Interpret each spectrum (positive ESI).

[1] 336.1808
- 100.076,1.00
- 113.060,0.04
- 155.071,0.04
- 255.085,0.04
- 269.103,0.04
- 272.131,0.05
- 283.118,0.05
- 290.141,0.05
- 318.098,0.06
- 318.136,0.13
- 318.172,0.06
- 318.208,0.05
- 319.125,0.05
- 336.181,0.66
Best ion formula, uncertain: C18H26NO5+. It comes off at 4.1 min.
Candidates for C18H25NO5 [M+H]+, with the chance of each: 5-morpholin-4-yl-1-(3,4,5-trimethoxyphenyl)pent-1-en-3-one, COc1cc(C=CC(=O)CCN2CCOCC2)cc(OC)c1OC 29% | none of these 71%
Fragment ions: m/z 336.181 precursor | m/z 155.071 C8H11O3+ | m/z 100.076 C5H10NO+

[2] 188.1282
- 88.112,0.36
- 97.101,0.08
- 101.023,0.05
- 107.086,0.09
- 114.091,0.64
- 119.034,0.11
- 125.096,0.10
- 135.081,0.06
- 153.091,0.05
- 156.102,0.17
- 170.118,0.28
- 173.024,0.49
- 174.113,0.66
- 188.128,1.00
Likely formula C9H17NO3 ([M+H]+, ion C9H18NO3+). It comes off at 5.7 min.
Candidates for C9H17NO3 [M+H]+, with the chance of each: methyl 3-(3-methylbutylamino)-3-oxopropanoate, COC(=O)CC(=O)NCCC(C)C 11% | none of these 89%
Fragment ions: m/z 188.128 precursor | m/z 174.113 C8H16NO3+ | m/z 170.118 C9H16NO2+ | m/z 156.102 C8H14NO2+ | m/z 153.091 C9H13O2+ | m/z 135.081 C9H11O+ | m/z 125.096 C8H13O+ | m/z 114.091 C6H12NO+ | m/z 107.086 C8H11+ | m/z 101.023 C4H5O3+ | m/z 97.101 C7H13+ | m/z 88.112 C5H14N+

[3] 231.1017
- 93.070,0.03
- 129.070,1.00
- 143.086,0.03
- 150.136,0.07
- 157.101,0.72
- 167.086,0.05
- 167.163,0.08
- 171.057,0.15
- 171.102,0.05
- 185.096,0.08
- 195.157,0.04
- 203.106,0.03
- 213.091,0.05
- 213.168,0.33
Neutral losses: C2H2O3 to 157.101. Small ions: 157.101 C12H13+, 129.070 C10H9+. Formula: undetermined. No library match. It comes off at 6.7 min.

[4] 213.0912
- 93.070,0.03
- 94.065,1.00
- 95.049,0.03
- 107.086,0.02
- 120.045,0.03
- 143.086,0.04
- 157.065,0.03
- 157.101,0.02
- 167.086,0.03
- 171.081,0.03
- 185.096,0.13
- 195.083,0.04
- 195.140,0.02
Best ion formula, uncertain: C14H13O2+. The call may need more than this one scan. Some main peaks are unassigned, so the spectrum may be mixed. It comes off at 8.5 min.

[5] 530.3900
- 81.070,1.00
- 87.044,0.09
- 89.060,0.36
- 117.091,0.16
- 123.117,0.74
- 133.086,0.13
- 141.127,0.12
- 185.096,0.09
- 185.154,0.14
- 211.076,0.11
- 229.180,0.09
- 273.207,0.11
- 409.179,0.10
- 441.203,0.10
Likely formula C25H52O10 ([M+NH4]+, ion C25H56NO10+). It comes off at 8.8 min.
Fragment ions: m/z 273.207 C15H29O4+ | m/z 229.180 C13H25O3+ | m/z 185.154 C11H21O2+ | m/z 185.096 C13H13O+ | m/z 141.127 C9H17O+ | m/z 133.086 C6H13O3+ | m/z 123.117 C9H15+ | m/z 117.091 C6H13O2+ | m/z 89.060 C4H9O2+ | m/z 87.044 C4H7O2+ | m/z 81.070 C6H9+

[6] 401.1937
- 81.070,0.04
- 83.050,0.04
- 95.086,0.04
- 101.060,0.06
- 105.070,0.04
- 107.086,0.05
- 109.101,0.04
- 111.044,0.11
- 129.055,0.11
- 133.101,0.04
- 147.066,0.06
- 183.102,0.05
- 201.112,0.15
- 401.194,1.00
Likely formula C21H30O6 ([M+Na]+, ion C21H30NaO6+). It comes off at 9.0 min.
Fragment ions: m/z 401.194 precursor | m/z 201.112 C10H17O4+ | m/z 183.102 C10H15O3+ | m/z 147.066 C6H11O4+ | m/z 133.101 C10H13+ | m/z 129.055 C6H9O3+ | m/z 111.044 C6H7O2+ | m/z 109.101 C8H13+ | m/z 107.086 C8H11+ | m/z 105.070 C8H9+ | m/z 101.060 C5H9O2+ | m/z 95.086 C7H11+ | m/z 83.050 C5H7O+ | m/z 81.070 C6H9+

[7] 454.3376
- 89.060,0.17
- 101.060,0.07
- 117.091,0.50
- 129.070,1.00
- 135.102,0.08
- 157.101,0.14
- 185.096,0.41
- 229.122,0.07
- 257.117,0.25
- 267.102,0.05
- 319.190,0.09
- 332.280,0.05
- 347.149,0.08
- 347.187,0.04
Best ion formula, uncertain: C22H48NO8+. It comes off at 9.0 min.
Fragment ions: m/z 332.280 C18H38NO4+ | m/z 229.122 C15H17O2+ | m/z 185.096 C13H13O+ | m/z 157.101 C12H13+ | m/z 135.102 C6H15O3+ | m/z 129.070 C10H9+ | m/z 117.091 C6H13O2+ | m/z 101.060 C5H9O2+ | m/z 89.060 C4H9O2+

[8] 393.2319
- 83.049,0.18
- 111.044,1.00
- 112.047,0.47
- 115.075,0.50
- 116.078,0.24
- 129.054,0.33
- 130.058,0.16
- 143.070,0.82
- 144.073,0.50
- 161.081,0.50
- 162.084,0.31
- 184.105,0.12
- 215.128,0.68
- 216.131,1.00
Small ions: 143.070 C7H11O3+, 129.054 C6H9O3+, 115.075 C6H11O2+, 111.044 C6H7O2+, 83.049 C5H7O+. Formula: undetermined. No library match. It comes off at 9.5 min.

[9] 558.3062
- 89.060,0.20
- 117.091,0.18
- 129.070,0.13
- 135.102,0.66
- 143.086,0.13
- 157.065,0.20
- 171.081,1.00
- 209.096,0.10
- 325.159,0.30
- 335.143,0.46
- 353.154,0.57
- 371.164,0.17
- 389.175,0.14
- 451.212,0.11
Small ions: 143.086 C11H11+, 135.102 C6H15O3+, 129.070 C10H9+, 117.091 C6H13O2+, 89.060 C4H9O2+. Often a marker: 89.060 (polyethylene glycol unit); isomers are possible. Formula: undetermined. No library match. It comes off at 9.7 min.

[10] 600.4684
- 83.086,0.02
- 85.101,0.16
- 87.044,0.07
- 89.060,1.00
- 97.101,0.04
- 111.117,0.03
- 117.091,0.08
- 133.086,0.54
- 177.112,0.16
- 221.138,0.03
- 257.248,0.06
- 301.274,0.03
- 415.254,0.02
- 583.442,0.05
[M+NH4]+ of C30H62O10; a weak lead is CCCCCCCCCCOCC(C)OCC(C)OCCOCCOCCOCCOCCOCCOCCO or something close to it. Class: Organooxygen compounds. It comes off at 10.0 min.
Candidates for C30H62O10 [M+NH4]+, with the chance of each: CCCCCCCCCCOCC(C)OCC(C)OCCOCCOCCOCCOCCOCCOCCO 50% | Polidocanol, CCCCCCCCCCCCOCCOCCOCCOCCOCCOCCOCCOCCOCCO 3% | none of these 47%
Fragment ions: m/z 583.442 C30H63O10+ | m/z 257.248 C16H33O2+ | m/z 177.112 C8H17O4+ | m/z 133.086 C6H13O3+ | m/z 117.091 C6H13O2+ | m/z 97.101 C7H13+ | m/z 89.060 C4H9O2+ | m/z 87.044 C4H7O2+ | m/z 85.101 C6H13+

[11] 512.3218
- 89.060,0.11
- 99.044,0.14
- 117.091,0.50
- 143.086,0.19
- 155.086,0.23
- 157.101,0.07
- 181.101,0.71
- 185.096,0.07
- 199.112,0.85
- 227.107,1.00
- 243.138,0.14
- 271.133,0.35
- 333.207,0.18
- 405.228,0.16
Best ion formula, uncertain: C27H46NO8+. It comes off at 10.3 min.
Fragment ions: m/z 333.207 C20H29O4+ | m/z 271.133 C17H19O3+ | m/z 243.138 C16H19O2+ | m/z 227.107 C15H15O2+ | m/z 199.112 C14H15O+ | m/z 185.096 C13H13O+ | m/z 181.101 C14H13+ | m/z 157.101 C12H13+ | m/z 155.086 C12H11+ | m/z 143.086 C11H11+ | m/z 117.091 C6H13O2+ | m/z 99.044 C5H7O2+

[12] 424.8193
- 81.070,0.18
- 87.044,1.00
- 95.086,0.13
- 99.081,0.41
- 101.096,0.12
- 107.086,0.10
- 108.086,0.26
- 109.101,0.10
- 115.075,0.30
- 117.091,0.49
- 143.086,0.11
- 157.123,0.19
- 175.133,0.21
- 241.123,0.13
Small ions: 157.123 C9H17O2+, 143.086 C11H11+, 117.091 C6H13O2+, 115.075 C6H11O2+, 109.101 C8H13+, 107.086 C8H11+, 101.096 C6H13O+, 99.081 C6H11O+, 95.086 C7H11+, 87.044 C4H7O2+, 81.070 C6H9+. Formula: undetermined. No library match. It comes off at 10.5 min.

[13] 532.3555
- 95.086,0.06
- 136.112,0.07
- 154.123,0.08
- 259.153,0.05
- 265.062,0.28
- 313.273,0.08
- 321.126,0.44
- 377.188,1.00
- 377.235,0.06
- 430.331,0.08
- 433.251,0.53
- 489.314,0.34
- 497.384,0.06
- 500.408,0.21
Small ions: 154.123 C9H16NO+, 136.112 C9H14N+, 95.086 C7H11+. Formula candidates: C31H51NO4P+ (77% of fragment height). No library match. It comes off at 12.1 min.

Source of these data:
Source given for the study: environmental samples
Instrument: Q Exactive
Study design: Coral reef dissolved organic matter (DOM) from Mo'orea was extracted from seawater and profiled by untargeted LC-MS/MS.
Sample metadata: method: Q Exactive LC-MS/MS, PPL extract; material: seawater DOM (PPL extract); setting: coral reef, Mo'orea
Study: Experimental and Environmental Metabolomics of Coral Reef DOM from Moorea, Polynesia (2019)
